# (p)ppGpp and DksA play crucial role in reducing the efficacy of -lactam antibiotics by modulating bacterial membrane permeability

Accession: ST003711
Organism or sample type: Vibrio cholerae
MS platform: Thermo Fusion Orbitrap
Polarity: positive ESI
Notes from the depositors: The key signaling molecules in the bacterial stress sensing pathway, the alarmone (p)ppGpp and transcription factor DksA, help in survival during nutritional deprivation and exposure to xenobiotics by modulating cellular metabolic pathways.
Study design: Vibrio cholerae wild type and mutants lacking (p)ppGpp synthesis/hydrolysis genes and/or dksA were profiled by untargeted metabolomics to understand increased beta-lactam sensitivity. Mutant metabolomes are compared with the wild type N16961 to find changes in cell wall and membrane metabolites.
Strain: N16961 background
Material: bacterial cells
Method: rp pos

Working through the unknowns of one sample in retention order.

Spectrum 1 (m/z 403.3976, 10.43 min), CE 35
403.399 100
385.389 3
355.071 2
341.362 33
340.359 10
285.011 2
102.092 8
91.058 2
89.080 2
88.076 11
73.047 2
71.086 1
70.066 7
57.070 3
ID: The ion is C24H52NO3+. Class: Organonitrogen compounds. What was isolated is the M+1 isotope of that ion. (p = 0.98)

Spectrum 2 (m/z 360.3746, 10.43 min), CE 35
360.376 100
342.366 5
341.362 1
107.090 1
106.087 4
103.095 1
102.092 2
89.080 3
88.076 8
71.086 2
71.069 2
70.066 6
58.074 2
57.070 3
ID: Tentative composition C22H48NO2+. What was isolated is the M+2 isotope of that ion. (p = 0.68)

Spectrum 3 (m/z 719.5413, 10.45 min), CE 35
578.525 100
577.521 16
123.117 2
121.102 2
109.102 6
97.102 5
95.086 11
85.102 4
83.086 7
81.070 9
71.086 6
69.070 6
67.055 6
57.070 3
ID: Tentative composition C39H77NO8P+. What was isolated is the M+1 isotope of that ion.

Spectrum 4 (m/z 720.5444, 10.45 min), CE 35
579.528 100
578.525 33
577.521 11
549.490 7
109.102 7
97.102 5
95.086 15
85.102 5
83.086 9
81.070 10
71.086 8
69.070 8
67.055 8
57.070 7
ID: Neutral losses: C2H8NO4P to 579.528. Fragments with one fitting formula: 109.102 C8H13+, 97.102 C7H13+, 95.086 C7H11+, 85.102 C6H13+, 83.086 C6H11+, 81.070 C6H9+, 71.086 C5H11+, 69.070 C5H9+, 67.055 C5H7+, 57.070 C4H9+.

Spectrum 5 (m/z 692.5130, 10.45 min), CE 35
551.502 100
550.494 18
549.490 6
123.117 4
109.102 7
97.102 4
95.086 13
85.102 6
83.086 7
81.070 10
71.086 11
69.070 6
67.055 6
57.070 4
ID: Fragments with one fitting formula: 109.102 C8H13+, 95.086 C7H11+, 85.102 C6H13+, 83.086 C6H11+, 81.070 C6H9+, 71.086 C5H11+, 69.070 C5H9+, 67.055 C5H7+.

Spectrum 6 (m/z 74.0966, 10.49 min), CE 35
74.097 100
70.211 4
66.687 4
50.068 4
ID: Tentative composition C4H12N+. This scan alone may not settle the call.

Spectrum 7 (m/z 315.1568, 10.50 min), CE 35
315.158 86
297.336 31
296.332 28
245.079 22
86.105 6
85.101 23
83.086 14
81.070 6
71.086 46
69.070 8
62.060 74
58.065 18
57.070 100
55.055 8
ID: Tentatively 2-nonoxycarbonylbenzoic acid, CCCCCCCCCOC(=O)c1ccccc1C(=O)O or a related isomer (C17H24O4, [M+Na]+). Class: Benzene and substituted derivatives. This ion alone may not settle the call. (p = 0.51) The spectrum may be mixed.
Peak formulas, by exact mass: 55.055 = C4H7+; 57.070 = C4H9+; 69.070 = C5H9+; 71.086 = C5H11+; 81.070 = C6H9+; 83.086 = C6H11+; 85.101 = C6H13+; 245.079 = C12H14NaO4+ (C5H10 lost); 315.158 = C17H24NaO4+ precursor

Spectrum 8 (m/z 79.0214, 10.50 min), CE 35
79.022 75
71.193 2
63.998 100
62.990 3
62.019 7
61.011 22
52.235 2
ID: Best structure, with high confidence: Dimethyl sulfoxide, C[S+](C)[O-] (C2H6OS, [M+H]+). (p = 0.90).
Peak formulas, by exact mass: 61.011 = C2H5S+ (H2O lost); 79.022 = C2H7OS+ precursor
Ranked candidates for C2H6OS [M+H]+: Dimethyl sulfoxide, C[S+](C)[O-], p=0.90; other, p=0.10

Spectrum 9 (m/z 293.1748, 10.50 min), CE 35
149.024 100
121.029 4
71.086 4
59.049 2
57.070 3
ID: Tentatively 2-nonoxycarbonylbenzoic acid, CCCCCCCCCOC(=O)c1ccccc1C(=O)O or a related isomer (C17H24O4, [M+H]+). Class: Benzene and substituted derivatives. (p = 0.52).
Peak formulas, by exact mass: 71.086 = C5H11+; 121.029 = C7H5O2+; 149.024 = C8H5O3+
Ranked candidates for C17H24O4 [M+H]+: monoisononyl phthalate, CC(C)CCCCCCOC(=O)c1ccccc1C(=O)O, p=0.18; 2-nonoxycarbonylbenzoic acid, CCCCCCCCCOC(=O)c1ccccc1C(=O)O, p=0.17; other, p=0.65

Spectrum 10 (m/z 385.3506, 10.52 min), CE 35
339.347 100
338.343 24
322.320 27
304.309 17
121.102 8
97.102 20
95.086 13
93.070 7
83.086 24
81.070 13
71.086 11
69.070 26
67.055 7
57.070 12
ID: The ion is C23H46NO3+. What was isolated is the M+1 isotope of that ion.

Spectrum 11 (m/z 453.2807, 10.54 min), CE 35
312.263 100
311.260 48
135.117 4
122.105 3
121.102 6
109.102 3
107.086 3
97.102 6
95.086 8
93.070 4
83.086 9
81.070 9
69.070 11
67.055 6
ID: The ion is C21H43NO7P+. What was isolated is the M+1 isotope of that ion.

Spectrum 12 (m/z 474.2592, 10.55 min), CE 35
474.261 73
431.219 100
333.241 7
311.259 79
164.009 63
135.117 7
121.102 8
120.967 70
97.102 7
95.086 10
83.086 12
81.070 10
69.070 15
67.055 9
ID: Tentatively the lipid LPE 16:1 (C21H42NO7P, [M+Na]+). This ion alone may not settle the call. (p = 0.53).
Peak formulas, by exact mass: 67.055 = C5H7+; 69.070 = C5H9+; 81.070 = C6H9+; 83.086 = C6H11+; 95.086 = C7H11+; 97.102 = C7H13+; 121.102 = C9H13+; 135.117 = C10H15+; 164.009 = C2H8NNaO4P+; 311.259 = C19H35O3+; 333.241 = C19H34NaO3+; 431.219 = C19H37NaO7P+ (C2H5N lost); 474.261 = C21H42NNaO7P+ precursor

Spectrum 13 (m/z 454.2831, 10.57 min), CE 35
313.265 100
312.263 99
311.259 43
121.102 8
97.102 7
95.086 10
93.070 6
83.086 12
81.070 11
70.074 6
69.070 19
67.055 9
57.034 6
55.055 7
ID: Neutral losses: C2H8NO4P to 313.265. Fragments with one fitting formula: 121.102 C9H13+, 97.102 C7H13+, 95.086 C7H11+, 93.070 C7H9+, 83.086 C6H11+, 81.070 C6H9+, 69.070 C5H9+, 67.055 C5H7+, 57.034 C3H5O+, 55.055 C4H7+.

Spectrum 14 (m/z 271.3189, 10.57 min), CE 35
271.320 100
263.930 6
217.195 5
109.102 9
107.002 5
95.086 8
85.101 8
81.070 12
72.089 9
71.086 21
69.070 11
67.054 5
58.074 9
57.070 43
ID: The ion is C18H40N+. Class: Organonitrogen compounds. What was isolated is the M+1 isotope of that ion. (p = 0.98)

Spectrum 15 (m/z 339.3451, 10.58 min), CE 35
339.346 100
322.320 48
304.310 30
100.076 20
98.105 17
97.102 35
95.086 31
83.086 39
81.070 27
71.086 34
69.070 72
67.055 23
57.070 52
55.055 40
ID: [M+H]+ of FA 22:1 amide, C22H43NO. What was isolated is the M+1 isotope of that ion. (p = 0.91)

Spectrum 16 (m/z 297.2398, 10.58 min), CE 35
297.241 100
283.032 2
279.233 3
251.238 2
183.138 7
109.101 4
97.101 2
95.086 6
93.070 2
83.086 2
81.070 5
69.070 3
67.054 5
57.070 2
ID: Likely formula C16H34O3 ([M+Na]+, ion C16H34NaO3+). This ion alone may not settle the call. (p = 0.92).
Peak formulas, by exact mass: 57.070 = C4H9+; 67.054 = C5H7+; 69.070 = C5H9+; 81.070 = C6H9+; 83.086 = C6H11+; 93.070 = C7H9+; 95.086 = C7H11+; 97.101 = C7H13+; 109.101 = C8H13+; 297.241 = C16H34NaO3+ precursor

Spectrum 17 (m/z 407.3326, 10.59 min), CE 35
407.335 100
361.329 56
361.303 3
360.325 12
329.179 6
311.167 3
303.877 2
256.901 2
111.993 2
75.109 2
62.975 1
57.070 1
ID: The ion is C23H45NNaO3+. What was isolated is the M+1 isotope of that ion.

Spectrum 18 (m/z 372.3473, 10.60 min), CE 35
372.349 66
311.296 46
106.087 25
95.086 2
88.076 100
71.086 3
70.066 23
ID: Likely formula C22H45NO3 ([M+H]+, ion C22H46NO3+). Class: Fatty Acyls. (p = 0.90).
Peak formulas, by exact mass: 70.066 = C4H8N+; 88.076 = C4H10NO+; 106.087 = C4H12NO2+; 311.296 = C20H39O2+ (C2H7NO lost); 372.349 = C22H46NO3+ precursor
Ranked candidates for C22H45NO3 [M+H]+: N,N-bis(2-hydroxyethyl)octadecanamide, CCCCCCCCCCCCCCCCCC(=O)N(CCO)CCO, p=0.30; 2-(2-hydroxyethylamino)ethyl octadecanoate, CCCCCCCCCCCCCCCCCC(=O)OCCNCCO, p=0.07; other, p=0.63

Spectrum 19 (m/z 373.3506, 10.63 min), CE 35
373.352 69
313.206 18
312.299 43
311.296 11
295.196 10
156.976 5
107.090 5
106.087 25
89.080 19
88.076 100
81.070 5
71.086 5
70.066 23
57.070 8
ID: Likely formula C22H45NO3 ([M+H]+, ion C22H46NO3+). Class: Fatty Acyls. What was isolated is the M+1 isotope of that ion. (p = 0.77)

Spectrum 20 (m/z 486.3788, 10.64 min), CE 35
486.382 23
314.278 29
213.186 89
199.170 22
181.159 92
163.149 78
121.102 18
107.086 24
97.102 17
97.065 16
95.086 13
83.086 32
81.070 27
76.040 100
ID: Candidate ion formulas, none certain: C27H52NO6+, score 0.89. Under C27H52NO6+: main product ions: 213.186 C13H25O2+, 199.170 C12H23O2+, 181.159 C12H21O+, 163.149 C12H19+, 121.102 C9H13+, 107.086 C8H11+, 97.102 C7H13+, 97.065 C6H9O+, 95.086 C7H11+, 83.086 C6H11+, 81.070 C6H9+.

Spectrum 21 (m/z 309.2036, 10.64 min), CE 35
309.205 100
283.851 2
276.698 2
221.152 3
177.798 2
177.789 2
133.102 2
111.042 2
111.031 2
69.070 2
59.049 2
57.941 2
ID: Tentatively 2,2,4-Trimethyl-1,3-pentadienol diisobutyrate, CC(C)C(=O)OCC(C)(C)C(OC(=O)C(C)C)C(C)C (C16H30O4, [M+Na]+). Class: Carboxylic acids and derivatives. (p = 0.62).
Peak formulas, by exact mass: 59.049 = C3H7O+; 69.070 = C5H9+; 111.042 = C4H8NaO2+; 133.102 = C10H13+; 221.152 = C12H22NaO2+ (C4H8O2 lost); 309.205 = C16H30NaO4+ precursor
Ranked candidates for C16H30O4 [M+Na]+: 2,2,4-Trimethyl-1,3-pentadienol diisobutyrate, CC(C)C(=O)OCC(C)(C)C(OC(=O)C(C)C)C(C)C, p=0.62; other, p=0.38

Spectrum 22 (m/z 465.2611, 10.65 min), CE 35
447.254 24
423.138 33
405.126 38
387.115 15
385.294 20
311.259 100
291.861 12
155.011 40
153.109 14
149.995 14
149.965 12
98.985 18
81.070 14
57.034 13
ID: Probably LPG 16:1, C22H43O9P, as [M+H-H2O]+. This ion alone may not settle the call. (p = 0.84).
Peak formulas, by exact mass: 57.034 = C3H5O+; 81.070 = C6H9+; 98.985 = H4O4P+; 155.011 = C3H8O5P+; 311.259 = C19H35O3+; 447.254 = C22H40O7P+ (H2O lost)

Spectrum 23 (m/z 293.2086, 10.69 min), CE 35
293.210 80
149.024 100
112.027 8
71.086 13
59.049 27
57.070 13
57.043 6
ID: Fragments with one fitting formula: 71.086 C5H11+, 59.049 C3H7O+, 57.070 C4H9+. Candidate ion formulas, none certain: C16H30NaO3+, score 0.18.

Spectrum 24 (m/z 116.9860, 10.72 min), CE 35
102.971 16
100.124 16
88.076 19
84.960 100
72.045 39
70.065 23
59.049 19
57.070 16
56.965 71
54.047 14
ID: Likely inorganic or metal-containing ion. This scan alone may not settle the call. (p = 0.78)

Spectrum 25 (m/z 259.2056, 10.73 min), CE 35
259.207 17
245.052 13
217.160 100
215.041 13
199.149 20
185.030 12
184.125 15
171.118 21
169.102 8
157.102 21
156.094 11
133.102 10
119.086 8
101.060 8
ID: Tentative composition C18H27O+. (p = 0.74).
Peak formulas, by exact mass: 119.086 = C9H11+; 133.102 = C10H13+; 156.094 = C12H12+•; 157.102 = C12H13+; 171.118 = C13H15+ (C5H12O lost); 184.125 = C14H16+•; 199.149 = C15H19+ (C3H8O lost); 217.160 = C15H21O+ (C3H6 lost); 259.207 = C18H27O+ precursor

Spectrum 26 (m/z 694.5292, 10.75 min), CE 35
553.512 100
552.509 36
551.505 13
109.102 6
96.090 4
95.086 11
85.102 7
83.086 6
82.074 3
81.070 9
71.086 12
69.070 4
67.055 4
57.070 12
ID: Neutral losses: C2H8NO4P to 553.512. Fragments with one fitting formula: 109.102 C8H13+, 95.086 C7H11+, 85.102 C6H13+, 83.086 C6H11+, 81.070 C6H9+, 71.086 C5H11+, 57.070 C4H9+.

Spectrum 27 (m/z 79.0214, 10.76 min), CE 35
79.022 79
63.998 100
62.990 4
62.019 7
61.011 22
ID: [M+H]+ of C2H6OS, probably Dimethyl sulfoxide, C[S+](C)[O-]. This scan alone may not settle the call. (p = 0.84).
Peak formulas, by exact mass: 61.011 = C2H5S+ (H2O lost); 79.022 = C2H7OS+ precursor
Ranked candidates for C2H6OS [M+H]+: Dimethyl sulfoxide, C[S+](C)[O-], p=0.84; other, p=0.16

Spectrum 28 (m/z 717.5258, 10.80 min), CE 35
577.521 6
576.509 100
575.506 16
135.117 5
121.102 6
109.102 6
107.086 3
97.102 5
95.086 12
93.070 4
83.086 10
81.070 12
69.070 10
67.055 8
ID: The ion is C39H75NO8P+. What was isolated is the M+1 isotope of that ion.

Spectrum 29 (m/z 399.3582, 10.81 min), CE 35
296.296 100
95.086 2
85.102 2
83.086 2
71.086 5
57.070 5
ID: Likely pendecamaine, CCCCCCCCCCCCCCCC(=O)NCCC[N+](C)(C)CC(=O)[O-] or a close isomer (C23H46N2O3, [M+H]+). Class: Carboxylic acids and derivatives. (p = 0.81).
Peak formulas, by exact mass: 57.070 = C4H9+; 71.086 = C5H11+; 296.296 = C19H38NO+
Ranked candidates for C23H46N2O3 [M+H]+: pendecamaine, CCCCCCCCCCCCCCCC(=O)NCCC[N+](C)(C)CC(=O)[O-], p=0.81; other, p=0.19
